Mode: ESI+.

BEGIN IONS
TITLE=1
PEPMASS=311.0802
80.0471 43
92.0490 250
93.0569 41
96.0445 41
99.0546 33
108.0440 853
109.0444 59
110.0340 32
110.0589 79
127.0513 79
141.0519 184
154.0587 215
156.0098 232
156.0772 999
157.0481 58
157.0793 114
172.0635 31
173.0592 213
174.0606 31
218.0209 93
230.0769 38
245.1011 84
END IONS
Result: Likely Sulfadimethoxine, COc1cc(NS(=O)(=O)c2ccc(N)cc2)nc(OC)n1 (C12H14N4O4S, [M+H]+). Likely class: Benzene and substituted derivatives. Confidence 0.76. RT = 4.3 min.
Possible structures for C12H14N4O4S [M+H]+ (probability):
- Sulfadimethoxine, COc1cc(NS(=O)(=O)c2ccc(N)cc2)nc(OC)n1 76%
- sulphamoprine, COc1cc(OC)nc(NS(=O)(=O)c2ccc(N)cc2)n1 9%
- Sulfadoxine, COc1ncnc(NS(=O)(=O)c2ccc(N)cc2)c1OC 5%
- not listed 10%
Fragment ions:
- 245.1011 = C12H13N4O2+
- 156.0772 = C6H10N3O2+ (*Nc1cc(OC)nc(OC)n1)
- 127.0513 = C5H7N2O2+
- 110.0589 = C6H8NO+
- 109.0444 = C2H9N2OS+
- 108.0440 = C6H6NO+
- 96.0445 = C5H6NO+
- 92.0490 = C6H6N+ (*c1ccc(N)cc1)

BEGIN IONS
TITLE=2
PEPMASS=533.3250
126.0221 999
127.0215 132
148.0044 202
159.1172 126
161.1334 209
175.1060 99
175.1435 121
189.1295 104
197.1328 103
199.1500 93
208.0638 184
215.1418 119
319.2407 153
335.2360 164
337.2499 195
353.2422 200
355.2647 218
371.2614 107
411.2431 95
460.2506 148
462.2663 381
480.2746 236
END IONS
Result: Likely taurohyocholic acid, CC(CCC(=O)NCCS(=O)(=O)O)C1CCC2C3C(O)C(O)C4CC(O)CCC4(C)C3CCC12C or a close isomer (C26H45NO7S, [M+NH4]+). Likely class: Steroids and steroid derivatives. Confidence 0.74. RT = 4.4 min.
Possible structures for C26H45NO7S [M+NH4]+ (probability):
- taurohyocholic acid, CC(CCC(=O)NCCS(=O)(=O)O)C1CCC2C3C(O)C(O)C4CC(O)CCC4(C)C3CCC12C 35%
- CC(CCC(=O)NCCS(=O)(=O)O)C1CCC2C3(O)CCC4CC(O)CCC4(C)C3CC(O)C12C 13%
- CC(CCC(=O)NCCS(=O)(=O)O)C1CCC2(O)C3C(O)CC4CC(O)CCC4(C)C3CCC12C 5%
- not listed 47%
Fragment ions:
- 480.2746 = C26H42NO5S+
- 462.2663 = C26H40NO4S+
- 215.1418 = C15H19O+
- 208.0638 = C7H14NO4S+
- 197.1328 = C15H17+
- 189.1295 = C10H21OS+
- 175.1435 = C8H19N2O2+
- 175.1060 = C7H15N2O3+
- 161.1334 = C12H17+
- 159.1172 = C12H15+
- 127.0215 = C6H7OS+
- 126.0221 = C2H8NO3S+

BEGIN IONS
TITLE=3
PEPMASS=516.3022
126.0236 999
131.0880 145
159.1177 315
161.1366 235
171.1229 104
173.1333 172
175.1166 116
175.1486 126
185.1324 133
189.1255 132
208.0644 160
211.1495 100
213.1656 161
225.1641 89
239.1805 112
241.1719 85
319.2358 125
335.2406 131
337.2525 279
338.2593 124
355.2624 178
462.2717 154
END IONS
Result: Likely taurohyocholic acid, CC(CCC(=O)NCCS(=O)(=O)O)C1CCC2C3C(O)C(O)C4CC(O)CCC4(C)C3CCC12C or a close isomer (C26H45NO7S, [M+H]+). Likely class: Steroids and steroid derivatives. Confidence 0.84. RT = 4.5 min.
Possible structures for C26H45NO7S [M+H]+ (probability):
- taurohyocholic acid, CC(CCC(=O)NCCS(=O)(=O)O)C1CCC2C3C(O)C(O)C4CC(O)CCC4(C)C3CCC12C 46%
- CC(CCC(=O)NCCS(=O)(=O)O)C1CCC2C3(O)CCC4CC(O)CCC4(C)C3CC(O)C12C 7%
- CC(CCC(=O)NCCS(=O)(=O)O)C1CCC2(O)C3C(O)CC4CC(O)CCC4(C)C3CCC12C 4%
- not listed 43%
Fragment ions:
- 462.2717 = C26H40NO4S+
- 208.0644 = C7H14NO4S+
- 189.1255 = C13H17O+
- 185.1324 = C14H17+
- 175.1486 = C13H19+
- 175.1166 = C9H19OS+
- 173.1333 = C13H17+
- 161.1366 = C9H21S+
- 159.1177 = C12H15+
- 131.0880 = C7H15S+
- 126.0236 = C2H8NO3S+

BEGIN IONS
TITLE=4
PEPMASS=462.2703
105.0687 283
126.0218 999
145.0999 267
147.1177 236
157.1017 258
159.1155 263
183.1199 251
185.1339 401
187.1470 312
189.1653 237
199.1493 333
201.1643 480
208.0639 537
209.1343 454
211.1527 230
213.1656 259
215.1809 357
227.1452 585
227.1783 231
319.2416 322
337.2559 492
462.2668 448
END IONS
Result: Tentative composition C26H40NO4S+. Confidence 0.64. RT = 4.6 min.
Fragment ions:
- 462.2668 = C26H40NO4S+ precursor
- 227.1783 = C17H23+
- 211.1527 = C13H23S+
- 208.0639 = C7H14NO4S+
- 201.1643 = C15H21+
- 187.1470 = C14H19+
- 183.1199 = C11H19S+
- 159.1155 = C12H15+
- 157.1017 = C12H13+
- 147.1177 = C11H15+
- 145.0999 = C11H13+
- 126.0218 = C2H8NO3S+
- 105.0687 = C8H9+

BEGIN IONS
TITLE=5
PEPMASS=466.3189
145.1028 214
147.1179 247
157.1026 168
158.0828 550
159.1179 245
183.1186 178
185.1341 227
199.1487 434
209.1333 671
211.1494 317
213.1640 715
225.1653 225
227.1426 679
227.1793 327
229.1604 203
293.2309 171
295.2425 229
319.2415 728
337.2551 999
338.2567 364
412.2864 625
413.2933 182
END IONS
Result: Likely glycocholic acid, CC(CCC(=O)NCC(=O)O)C1CCC2C3C(O)CC4CC(O)CCC4(C)C3CC(O)C12C (C26H43NO6, [M+H]+). Likely class: Steroids and steroid derivatives. Confidence 0.88. RT = 4.9 min.
Possible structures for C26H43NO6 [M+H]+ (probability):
- glycocholic acid, CC(CCC(=O)NCC(=O)O)C1CCC2C3C(O)CC4CC(O)CCC4(C)C3CC(O)C12C 88%
- not listed 12%
Fragment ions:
- 412.2864 = C26H38NO3+
- 319.2415 = C24H31+
- 293.2309 = C15H33O5+
- 229.1604 = C16H21O+
- 227.1793 = C17H23+
- 227.1426 = C16H19O+
- 225.1653 = C17H21+
- 213.1640 = C16H21+
- 211.1494 = C16H19+
- 209.1333 = C16H17+
- 199.1487 = C15H19+
- 185.1341 = C14H17+
- 183.1186 = C14H15+
- 159.1179 = C12H15+
- 158.0828 = C7H12NO3+ (*C(C)CCC(=O)NCC(=O)O)
- 157.1026 = C12H13+
- 147.1179 = C11H15+
- 145.1028 = C11H13+

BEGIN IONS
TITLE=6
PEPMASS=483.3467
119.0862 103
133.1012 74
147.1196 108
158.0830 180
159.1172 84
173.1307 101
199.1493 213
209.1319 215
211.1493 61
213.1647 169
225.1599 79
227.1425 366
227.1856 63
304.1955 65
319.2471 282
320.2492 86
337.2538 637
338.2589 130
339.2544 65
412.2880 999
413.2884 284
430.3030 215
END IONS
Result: Tentatively glycocholic acid, CC(CCC(=O)NCC(=O)O)C1CCC2C3C(O)CC4CC(O)CCC4(C)C3CC(O)C12C (C26H43NO6, [M+NH4]+). Likely class: Steroids and steroid derivatives. Confidence 0.68. RT = 4.9 min.
Possible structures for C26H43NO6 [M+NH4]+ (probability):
- glycocholic acid, CC(CCC(=O)NCC(=O)O)C1CCC2C3C(O)CC4CC(O)CCC4(C)C3CC(O)C12C 68%
- glycohyocholic acid, CC(CCC(=O)NCC(=O)O)C1CCC2C3C(O)C(O)C4CC(O)CCC4(C)C3CCC12C 6%
- CC(CCC(=O)NCC(=O)O)C1CCC2C3(O)CCC4CC(O)CCC4(C)C3CC(O)C12C 3%
- not listed 23%
Fragment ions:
- 412.2880 = C26H38NO3+
- 339.2544 = C20H35O4+
- 337.2538 = C24H33O+
- 319.2471 = C17H35O5+
- 227.1425 = C16H19O+
- 225.1599 = C12H21N2O2+
- 213.1647 = C16H21+
- 211.1493 = C16H19+
- 209.1319 = C16H17+
- 199.1493 = C15H19+
- 173.1307 = C13H17+
- 159.1172 = C12H15+
- 133.1012 = C10H13+
- 119.0862 = C9H11+

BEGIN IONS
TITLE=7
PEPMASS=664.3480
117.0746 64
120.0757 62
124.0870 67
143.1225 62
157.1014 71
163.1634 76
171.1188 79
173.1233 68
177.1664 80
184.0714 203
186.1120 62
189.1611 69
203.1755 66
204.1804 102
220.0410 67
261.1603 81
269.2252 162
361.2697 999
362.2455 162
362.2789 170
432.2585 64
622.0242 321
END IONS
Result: Ion C31H55NO12P+, likely [M+H]+ of C31H54NO12P; structure open. A better scan would help confirm this. Confidence 0.84. RT = 6.1 min.
Possible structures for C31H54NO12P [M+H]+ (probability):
- CCCCCC=CCC=CCC=CCC=CCCCC(=O)OC(CO)COP(=O)(O)OCCNCC1(O)OCC(O)C(O)C1O (in silico) 13%
- CCCCCC=CCC=CCC=CCC=CCCCC(=O)OCC(O)COP(=O)(O)OCCNCC1(O)OCC(O)C(O)C1O (in silico) 4%
- not listed 83%
Fragment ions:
- 432.2585 = C21H38NO8+
- 362.2789 = C19H41NO3P+
- 361.2697 = C23H37O3+
- 269.2252 = C20H29+
- 186.1120 = C9H16NO3+
- 157.1014 = C12H13+

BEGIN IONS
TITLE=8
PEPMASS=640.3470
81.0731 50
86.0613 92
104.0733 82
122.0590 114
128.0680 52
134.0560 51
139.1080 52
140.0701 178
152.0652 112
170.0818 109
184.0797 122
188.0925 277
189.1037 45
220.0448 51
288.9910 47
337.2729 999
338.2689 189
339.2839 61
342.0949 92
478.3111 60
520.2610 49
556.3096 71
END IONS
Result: Tentatively Hexosyl LPE 18:2, CCCCCC=CCC=CCCCCCCCC(=O)OC(CO)COP(=O)(O)OCCNC1OC(CO)C(O)C(O)C1O or a related isomer (C29H54NO12P, [M+H]+). Confidence 0.56. RT = 6.2 min.
Possible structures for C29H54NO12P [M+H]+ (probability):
- Hexosyl LPE 18:2, CCCCCC=CCC=CCCCCCCCC(=O)OC(CO)COP(=O)(O)OCCNC1OC(CO)C(O)C(O)C1O 24%
- CCCCCC=CCC=CCCCCCCCC(=O)OCC(O)COP(=O)(O)OCCNCC1(O)OCC(O)C(O)C1O 12%
- CCCCCC=CCC=CCCCCCCCC(=O)OC(CO)COP(=O)(O)OCCNCC1(O)OCC(O)C(O)C1O 11%
- not listed 53%
Fragment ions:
- 520.2610 = C24H43NO9P+
- 338.2689 = C20H36NO3+
- 337.2729 = C21H37O3+
- 220.0448 = C7H10NO7+
- 188.0925 = C8H14NO4+
- 170.0818 = C8H12NO3+
- 140.0701 = C7H10NO2+
- 122.0590 = C7H8NO+
- 86.0613 = C4H8NO+

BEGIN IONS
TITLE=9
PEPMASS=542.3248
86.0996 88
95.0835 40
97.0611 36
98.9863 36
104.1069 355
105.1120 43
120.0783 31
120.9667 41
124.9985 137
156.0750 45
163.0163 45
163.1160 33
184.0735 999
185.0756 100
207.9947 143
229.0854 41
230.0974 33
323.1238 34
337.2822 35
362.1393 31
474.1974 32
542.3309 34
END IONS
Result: Probably LPC 20:5, C28H48NO7P, as [M+H]+. Confidence 0.80. RT = 6.2 min.
Fragment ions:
- 124.9985 = C2H6O4P+
- 120.9667 = C2H2O4P+
- 104.1069 = C5H14NO+
- 95.0835 = C7H11+

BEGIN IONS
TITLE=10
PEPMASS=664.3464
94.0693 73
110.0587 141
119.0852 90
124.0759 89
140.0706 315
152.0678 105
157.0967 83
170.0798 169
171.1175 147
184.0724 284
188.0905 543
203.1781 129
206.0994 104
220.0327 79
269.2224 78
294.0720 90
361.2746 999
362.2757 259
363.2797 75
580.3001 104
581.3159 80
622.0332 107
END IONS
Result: Ion C31H55NO12P+, likely [M+H]+ of C31H54NO12P; structure open. Confidence 0.85. RT = 6.2 min.
Possible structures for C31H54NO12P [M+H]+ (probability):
- CCCCCC=CCC=CCC=CCC=CCCCC(=O)OC(CO)COP(=O)(O)OCCNCC1(O)OCC(O)C(O)C1O (in silico) 16%
- CCCCCC=CCC=CCC=CCC=CCCCC(=O)OCC(O)COP(=O)(O)OCCNCC1(O)OCC(O)C(O)C1O (in silico) 5%
- not listed 79%
Fragment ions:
- 580.3001 = C30H47NO8P+
- 361.2746 = C23H37O3+
- 294.0720 = C10H17NO7P+
- 203.1781 = C15H23+
- 188.0905 = C8H14NO4+
- 171.1175 = C13H15+
- 170.0798 = C8H12NO3+
- 140.0706 = C7H10NO2+
- 124.0759 = C7H10NO+
- 119.0852 = C9H11+
- 110.0587 = C6H8NO+

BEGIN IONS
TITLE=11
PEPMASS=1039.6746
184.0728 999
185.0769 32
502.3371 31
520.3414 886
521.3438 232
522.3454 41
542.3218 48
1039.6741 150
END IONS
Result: Tentative composition C52H101N2O14P2+. RT = 6.4 min

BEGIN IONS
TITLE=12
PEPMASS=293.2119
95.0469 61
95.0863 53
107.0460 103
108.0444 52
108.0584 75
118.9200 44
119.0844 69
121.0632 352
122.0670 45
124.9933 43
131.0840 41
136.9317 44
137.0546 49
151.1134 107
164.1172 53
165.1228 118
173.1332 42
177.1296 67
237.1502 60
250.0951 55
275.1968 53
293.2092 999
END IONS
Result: Tentative composition C18H29O3+. RT = 6.5 min

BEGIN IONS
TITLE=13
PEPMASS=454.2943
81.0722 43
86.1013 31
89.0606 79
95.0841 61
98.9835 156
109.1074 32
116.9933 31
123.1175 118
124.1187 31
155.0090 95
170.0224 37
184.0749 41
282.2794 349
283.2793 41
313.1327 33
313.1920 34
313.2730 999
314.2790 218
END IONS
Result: Probably LPE 16:0, C21H44NO7P, as [M+H]+. Confidence 0.81. RT = 6.6 min.
Fragment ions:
- 313.2730 = C19H37O3+
- 282.2794 = C18H36NO+
- 155.0090 = C3H8O5P+
- 123.1175 = C9H15+
- 98.9835 = H4O4P+
- 95.0841 = C7H11+
- 89.0606 = C4H9O2+

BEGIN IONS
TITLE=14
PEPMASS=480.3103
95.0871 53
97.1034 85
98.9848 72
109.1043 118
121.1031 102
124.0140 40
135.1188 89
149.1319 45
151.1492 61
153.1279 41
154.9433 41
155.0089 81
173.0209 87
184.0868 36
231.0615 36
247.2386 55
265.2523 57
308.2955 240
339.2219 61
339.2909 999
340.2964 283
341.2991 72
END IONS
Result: Ion C23H47NO7P+, likely [M+H]+ of C23H46NO7P; structure open. A better scan would help confirm this. Confidence 0.78. RT = 6.7 min.
Fragment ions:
- 339.2909 = C21H39O3+
- 308.2955 = C20H38NO+
- 265.2523 = C18H33O+
- 173.0209 = C3H10O6P+
- 155.0089 = C3H8O5P+
- 153.1279 = C10H17O+
- 151.1492 = C11H19+
- 149.1319 = C11H17+
- 124.0140 = C2H7NO3P+
- 98.9848 = H4O4P+
- 95.0871 = C7H11+

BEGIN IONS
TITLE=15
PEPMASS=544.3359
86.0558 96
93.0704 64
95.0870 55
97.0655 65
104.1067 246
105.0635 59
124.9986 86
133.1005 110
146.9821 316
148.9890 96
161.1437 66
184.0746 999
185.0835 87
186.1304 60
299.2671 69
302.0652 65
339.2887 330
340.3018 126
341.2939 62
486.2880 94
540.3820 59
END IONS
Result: Tentative composition C28H51NO7P+. Likely class: Glycerophospholipids. Confidence 0.77. RT = 6.7 min.
Fragment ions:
- 340.3018 = C24H38N+
- 339.2887 = C21H39O3+
- 146.9821 = C4H4O4P+
- 133.1005 = C10H13+
- 124.9986 = C2H6O4P+
- 104.1067 = C5H14NO+
- 97.0655 = C6H9O+
- 95.0870 = C7H11+
- 93.0704 = C7H9+

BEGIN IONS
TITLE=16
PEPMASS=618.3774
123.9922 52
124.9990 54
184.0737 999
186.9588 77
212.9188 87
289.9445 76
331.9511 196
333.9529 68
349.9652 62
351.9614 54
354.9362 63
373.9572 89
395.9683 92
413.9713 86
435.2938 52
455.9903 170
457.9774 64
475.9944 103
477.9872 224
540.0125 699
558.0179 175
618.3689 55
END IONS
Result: Tentative composition C31H57NO9P+. Much of the strong signal is not assigned to this ion. RT = 6.9 min

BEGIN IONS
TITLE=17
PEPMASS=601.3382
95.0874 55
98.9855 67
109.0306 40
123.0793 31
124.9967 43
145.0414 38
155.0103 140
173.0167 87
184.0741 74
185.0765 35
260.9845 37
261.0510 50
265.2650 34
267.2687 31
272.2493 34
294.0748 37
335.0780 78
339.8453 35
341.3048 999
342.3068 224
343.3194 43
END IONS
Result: Probably LPI 18:0, C27H53O12P, as [M+H]+. Confidence 0.75. RT = 7.1 min.
Fragment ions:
- 343.3194 = C21H43O3+
- 341.3048 = C21H41O3+
- 261.0510 = C10H14O6P+
- 155.0103 = C3H8O5P+
- 98.9855 = H4O4P+

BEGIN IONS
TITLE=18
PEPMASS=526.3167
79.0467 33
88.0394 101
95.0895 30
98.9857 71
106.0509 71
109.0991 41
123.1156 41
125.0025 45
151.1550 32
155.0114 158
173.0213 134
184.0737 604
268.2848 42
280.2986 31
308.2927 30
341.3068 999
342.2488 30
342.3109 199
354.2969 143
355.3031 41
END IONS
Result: Tentatively the lipid LPS 18:0 (C24H48NO9P, [M+H]+). Confidence 0.56. RT = 7.2 min.
Fragment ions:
- 354.2969 = C21H40NO3+
- 341.3068 = C21H41O3+
- 123.1156 = C9H15+
- 106.0509 = C3H8NO3+
- 98.9857 = H4O4P+
- 88.0394 = C3H6NO2+

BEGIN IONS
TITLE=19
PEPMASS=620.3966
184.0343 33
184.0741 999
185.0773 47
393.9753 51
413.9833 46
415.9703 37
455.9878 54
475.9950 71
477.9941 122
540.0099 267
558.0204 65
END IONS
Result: Tentative composition C31H59NO9P+. RT = 7.2 min

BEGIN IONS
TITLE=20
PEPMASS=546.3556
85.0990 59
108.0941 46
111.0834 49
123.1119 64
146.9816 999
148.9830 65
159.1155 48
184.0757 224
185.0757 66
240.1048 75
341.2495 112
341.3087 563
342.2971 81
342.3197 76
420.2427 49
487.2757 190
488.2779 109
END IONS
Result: Probably LPC 18:0, C26H54NO7P, as [M+Na]+. Confidence 0.75. RT = 7.2 min.
Fragment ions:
- 488.2779 = C22H44NNaO7P+
- 487.2757 = C23H45NaO7P+
- 342.2971 = C20H40NO3+
- 341.2495 = C23H33O2+
- 146.9816 = C2H5NaO4P+

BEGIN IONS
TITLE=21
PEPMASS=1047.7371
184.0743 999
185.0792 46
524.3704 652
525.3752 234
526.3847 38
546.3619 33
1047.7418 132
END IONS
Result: Tentative composition C52H109N2O14P2+. Likely class: Glycerophospholipids. Confidence 0.80. RT = 7.2 min

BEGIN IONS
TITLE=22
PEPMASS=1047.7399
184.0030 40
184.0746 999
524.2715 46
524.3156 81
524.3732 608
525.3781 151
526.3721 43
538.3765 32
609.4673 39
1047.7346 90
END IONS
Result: Tentative composition C52H109N2O14P2+. Likely class: Glycerophospholipids. Confidence 0.80. RT = 7.3 min

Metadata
Sample origin: Mus musculus
Mass spectrometer: maXis
Study design: Blood samples from antibiotic-treated mice were profiled by mass spectrometry.
Sample metadata: method: maXis qTOF; material: blood
Project: Antibiotic Mice blood 2.11.19
Tags: antibiotics
